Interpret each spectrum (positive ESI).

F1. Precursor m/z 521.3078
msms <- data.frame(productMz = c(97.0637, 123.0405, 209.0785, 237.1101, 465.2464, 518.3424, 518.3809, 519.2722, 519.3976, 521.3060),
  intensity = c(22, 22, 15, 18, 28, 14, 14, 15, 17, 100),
  ann = c("C6H9O+", NA, NA, NA, "C23H38NaO8+ loss of C4H8", NA, NA, NA, NA, "precursor"))
-> Likely formula C27H46O8 ([M+Na]+, ion C27H46NaO8+). This scan alone may not settle the call. Estimated probability 0.79. Retention 380 s.

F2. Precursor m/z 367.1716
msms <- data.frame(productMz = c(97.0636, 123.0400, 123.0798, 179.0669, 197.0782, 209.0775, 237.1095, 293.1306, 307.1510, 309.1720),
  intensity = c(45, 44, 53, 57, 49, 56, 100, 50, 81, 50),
  ann = c("C6H9O+", NA, "C8H11O+", "C8H12NaO3+", "C8H14NaO4+", NA, NA, NA, "C15H24NaO5+ loss of C2H4O2", NA))
-> Ion formula probably C17H28NaO7+. The call may need more than this one scan. Estimated probability 0.63. Retention 377 s.

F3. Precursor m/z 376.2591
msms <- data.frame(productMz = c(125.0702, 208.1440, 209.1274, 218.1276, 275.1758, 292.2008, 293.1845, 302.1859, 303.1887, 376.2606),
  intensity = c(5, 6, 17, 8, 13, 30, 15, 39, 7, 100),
  ann = c("C6H9N2O+", "C11H18N3O+", "C11H17N2O2+", "C12H16N3O+", "C16H23N2O2+", "C16H26N3O2+ loss of C5H8O", "C16H25N2O3+ loss of C5H9N", "C17H24N3O2+ loss of C4H10O", NA, "precursor"))
-> Tentatively CC(C)(C)C(=O)Nc1cc(NC(=O)C(C)(C)C)cc(NC(=O)C(C)(C)C)c1 (C21H33N3O3, [M+H]+). Class: Benzene and substituted derivatives. Estimated probability 0.70. Retention 267 s.
Possible structures for C21H33N3O3 [M+H]+ (probability): CC(C)(C)C(=O)Nc1cc(NC(=O)C(C)(C)C)cc(NC(=O)C(C)(C)C)c1, p=0.70; none of these, p=0.30

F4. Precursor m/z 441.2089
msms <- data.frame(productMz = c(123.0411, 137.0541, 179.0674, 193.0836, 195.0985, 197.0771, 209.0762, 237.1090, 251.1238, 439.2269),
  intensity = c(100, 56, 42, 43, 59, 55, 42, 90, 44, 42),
  ann = c(NA, NA, "C8H12NaO3+", "C9H14NaO3+", NA, "C8H14NaO4+", NA, NA, "C12H20NaO4+", NA))
-> Likely formula C20H34O9 ([M+Na]+, ion C20H34NaO9+). This scan alone may not settle the call. Estimated probability 0.80. Retention 374 s.

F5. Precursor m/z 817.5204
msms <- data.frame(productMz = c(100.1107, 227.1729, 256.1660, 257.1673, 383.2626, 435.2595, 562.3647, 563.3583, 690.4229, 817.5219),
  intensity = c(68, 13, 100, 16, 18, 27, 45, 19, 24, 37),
  ann = c("C6H14N+", "C8H19N8+", "C12H22N3O3+", NA, NA, NA, NA, NA, "C39H56N5O6+", "precursor"))
-> Ion formula probably C41H69N8O9+. Estimated probability 0.66. Retention 284 s.

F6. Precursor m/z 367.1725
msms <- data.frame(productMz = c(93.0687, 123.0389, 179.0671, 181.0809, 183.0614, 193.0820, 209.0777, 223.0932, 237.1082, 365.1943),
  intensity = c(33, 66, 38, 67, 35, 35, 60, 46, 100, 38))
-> Ion formula probably C19H27O7+. This scan alone may not settle the call. Some main peaks are unassigned, so the spectrum may be mixed. Retention 373 s.

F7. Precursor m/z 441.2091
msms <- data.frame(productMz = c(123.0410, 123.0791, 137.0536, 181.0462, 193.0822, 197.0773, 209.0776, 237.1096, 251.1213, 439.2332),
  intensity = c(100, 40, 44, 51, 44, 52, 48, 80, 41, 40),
  ann = c(NA, "C8H11O+", NA, "C7H10NaO4+", "C9H14NaO3+", "C8H14NaO4+", NA, NA, NA, NA))
-> Likely formula C20H34O9 ([M+Na]+, ion C20H34NaO9+). This scan alone may not settle the call. Estimated probability 0.80. Retention 382 s.

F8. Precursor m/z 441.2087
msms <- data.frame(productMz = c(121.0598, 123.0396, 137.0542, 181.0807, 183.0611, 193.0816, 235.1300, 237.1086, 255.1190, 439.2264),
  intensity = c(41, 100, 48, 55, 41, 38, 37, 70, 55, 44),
  ann = c(NA, NA, NA, NA, "C7H12NaO4+", NA, "C12H20NaO3+", NA, NA, NA))
-> Likely formula C20H34O9 ([M+Na]+, ion C20H34NaO9+). This scan alone may not settle the call. Estimated probability 0.81. Retention 381 s.

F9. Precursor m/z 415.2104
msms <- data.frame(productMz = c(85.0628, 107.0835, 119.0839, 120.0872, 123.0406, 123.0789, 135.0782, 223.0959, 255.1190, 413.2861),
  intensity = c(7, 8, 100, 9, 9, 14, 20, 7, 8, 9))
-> Ion formula probably C24H31O6+. This scan alone may not settle the call. Some main peaks are unassigned, so the spectrum may be mixed. Retention 275 s.

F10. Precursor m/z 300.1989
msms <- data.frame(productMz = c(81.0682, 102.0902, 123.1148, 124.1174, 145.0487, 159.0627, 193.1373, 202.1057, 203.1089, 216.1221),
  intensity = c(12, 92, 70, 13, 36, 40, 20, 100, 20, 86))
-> Likely magnesium adduct ion: MgC12H31NO4Na+. Estimated probability 0.56. Retention 157 s.

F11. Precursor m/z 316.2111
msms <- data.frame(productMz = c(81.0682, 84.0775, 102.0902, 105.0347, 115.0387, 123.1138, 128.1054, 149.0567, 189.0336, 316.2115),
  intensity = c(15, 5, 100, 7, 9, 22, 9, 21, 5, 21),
  ann = c(NA, NA, "C5H12NO+", NA, "C5H7O3+", NA, NA, NA, NA, "precursor"))
-> Likely formula C16H29NO5 ([M+H]+, ion C16H30NO5+). This scan alone may not settle the call. Estimated probability 0.85. Retention 133 s.
Possible structures for C16H29NO5 [M+H]+ (probability): COC(=O)CCC(=O)OCCN1C(C)(C)CC(O)CC1(C)C, p=0.09; CC1(C)CC(OC(=O)CCCC(=O)O)CC(C)(C)N1CCO (in silico), p=0.03; none of these, p=0.88

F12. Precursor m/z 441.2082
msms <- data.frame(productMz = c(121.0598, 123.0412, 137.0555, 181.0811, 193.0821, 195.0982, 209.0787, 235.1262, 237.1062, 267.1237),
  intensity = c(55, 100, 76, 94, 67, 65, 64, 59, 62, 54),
  ann = c(NA, NA, NA, NA, "C9H14NaO3+", NA, NA, NA, NA, "C14H19O5+"))
-> Likely formula C20H34O9 ([M+Na]+, ion C20H34NaO9+). This scan alone may not settle the call. Estimated probability 0.81. Retention 386 s.

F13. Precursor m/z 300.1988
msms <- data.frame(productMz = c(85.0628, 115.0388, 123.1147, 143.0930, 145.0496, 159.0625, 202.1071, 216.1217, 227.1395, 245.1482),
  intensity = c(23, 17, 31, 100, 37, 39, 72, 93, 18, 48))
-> No formula scored well. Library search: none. Retention 152 s.

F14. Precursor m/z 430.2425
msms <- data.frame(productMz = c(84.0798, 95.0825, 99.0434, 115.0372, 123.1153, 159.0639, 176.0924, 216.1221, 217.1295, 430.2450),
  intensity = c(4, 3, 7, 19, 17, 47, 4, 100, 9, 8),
  ann = c(NA, NA, "C5H7O2+", NA, NA, "C7H11O4+ from *CCOC(=O)CCC(=O)OC", "C7H14NO4+", "C10H18NO4+", NA, "precursor"))
-> [M+H]+ of C21H35NO8, probably COC(=O)CCC(=O)OCCN1C(C)(C)CC(OC(=O)CCC(=O)OC)CC1(C)C. Class: Carboxylic acids and derivatives. Estimated probability 0.78. Retention 178 s.
Possible structures for C21H35NO8 [M+H]+ (probability): COC(=O)CCC(=O)OCCN1C(C)(C)CC(OC(=O)CCC(=O)OC)CC1(C)C, p=0.78; none of these, p=0.22

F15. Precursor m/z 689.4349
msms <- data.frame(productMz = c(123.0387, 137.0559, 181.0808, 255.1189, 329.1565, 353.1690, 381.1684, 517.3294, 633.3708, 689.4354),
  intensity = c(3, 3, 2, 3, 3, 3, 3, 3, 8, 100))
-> Neutral losses: C4H8 to 633.3708. No formula scored well. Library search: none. Retention 380 s.

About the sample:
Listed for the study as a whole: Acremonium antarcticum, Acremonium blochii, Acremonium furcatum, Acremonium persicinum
Acquired on: impact HD
Preparation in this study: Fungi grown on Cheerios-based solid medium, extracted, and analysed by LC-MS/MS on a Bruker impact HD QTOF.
Medium: Cheerios-based medium
Material: fungal culture extract
Data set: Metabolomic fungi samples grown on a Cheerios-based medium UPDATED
Keywords: Metabolomic, fungi, Microbes, Cheerios
